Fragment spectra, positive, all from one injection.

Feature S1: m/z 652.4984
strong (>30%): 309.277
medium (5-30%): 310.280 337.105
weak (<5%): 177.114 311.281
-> Tentatively CCCCCCCCC=CCCCCCCCC(=O)OCCOCCOCCOCCOCCOCCOCCOCCO or a related isomer (C34H66O10, [M+NH4]+). RT 532 s.
Annotated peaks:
309.277 C20H37O2+
Structure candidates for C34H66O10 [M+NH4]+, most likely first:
CCCCCCCCC=CCCCCCCCC(=O)OCCOCCOCCOCCOCCOCCOCCOCCO: 0.59
other: 0.41

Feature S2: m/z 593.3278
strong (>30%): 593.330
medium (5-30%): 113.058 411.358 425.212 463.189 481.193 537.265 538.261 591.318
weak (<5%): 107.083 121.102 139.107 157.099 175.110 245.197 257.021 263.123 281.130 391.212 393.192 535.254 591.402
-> Best ion formula, uncertain: C30H50NaO10+. RT 545 s.
Annotated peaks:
113.058 C4H10NaO2+
175.110 C12H15O+
391.212 C22H31O6+
393.192 C21H29O7+
425.212 C20H34NaO8+ (loss of C10H16O2)
537.265 C26H42NaO10+ (loss of C4H8)
593.330 C30H50NaO10+ precursor

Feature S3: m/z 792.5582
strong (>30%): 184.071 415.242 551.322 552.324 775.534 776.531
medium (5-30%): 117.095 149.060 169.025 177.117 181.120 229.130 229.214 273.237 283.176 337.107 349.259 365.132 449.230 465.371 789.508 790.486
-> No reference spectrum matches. No formula scored well. Neutral losses: NH3 to 775.534. RT 538 s.

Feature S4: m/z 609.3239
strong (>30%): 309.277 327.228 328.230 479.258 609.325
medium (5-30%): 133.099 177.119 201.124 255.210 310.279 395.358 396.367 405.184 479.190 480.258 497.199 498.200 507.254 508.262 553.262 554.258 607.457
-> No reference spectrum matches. No formula scored well. Neutral losses: C4H8 to 553.262. RT 542 s.

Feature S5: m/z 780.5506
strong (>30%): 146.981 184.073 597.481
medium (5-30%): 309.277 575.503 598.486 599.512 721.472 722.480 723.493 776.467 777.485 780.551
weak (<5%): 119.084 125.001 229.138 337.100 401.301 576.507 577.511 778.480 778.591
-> Best ion formula, uncertain: C42H80NNaO8P+. RT 535 s.
Annotated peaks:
146.981 C2H5NaO4P+
575.503 C37H67O4+
721.472 C39H71NaO8P+ (loss of C3H9N)
723.493 C39H73NaO8P+ (loss of C3H7N)
780.551 C42H80NNaO8P+ precursor

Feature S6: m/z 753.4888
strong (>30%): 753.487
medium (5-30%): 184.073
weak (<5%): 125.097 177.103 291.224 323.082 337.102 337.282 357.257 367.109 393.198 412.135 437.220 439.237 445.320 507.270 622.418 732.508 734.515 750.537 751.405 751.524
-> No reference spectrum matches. No formula scored well. RT 531 s.

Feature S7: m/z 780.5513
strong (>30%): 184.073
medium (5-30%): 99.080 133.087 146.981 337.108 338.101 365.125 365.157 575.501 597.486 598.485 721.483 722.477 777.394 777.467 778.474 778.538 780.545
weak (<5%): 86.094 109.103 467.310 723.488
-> Best ion formula, uncertain: C42H80NNaO8P+. RT 544 s.
Annotated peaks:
99.080 C6H11O+
146.981 C2H5NaO4P+
467.310 C23H48O7P+
780.545 C42H80NNaO8P+ precursor

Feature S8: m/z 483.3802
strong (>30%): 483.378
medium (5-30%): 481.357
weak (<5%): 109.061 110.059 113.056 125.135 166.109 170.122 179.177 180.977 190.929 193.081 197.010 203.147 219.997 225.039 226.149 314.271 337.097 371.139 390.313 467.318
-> Best ion formula, uncertain: C30H52NaO3+. This scan alone may not settle the call. RT 537 s.

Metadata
Species: Homo sapiens
MS platform: maXis
Study design: Swab samples from pediatric cystic fibrosis patients were profiled by LC-MS/MS for metabolomics.
Method: maXis LC-MS/MS
Clinical group: pediatric cystic fibrosis
Dataset: Pediatric CF samples
Keywords: Cystic fibrosis, pediatric
MassIVE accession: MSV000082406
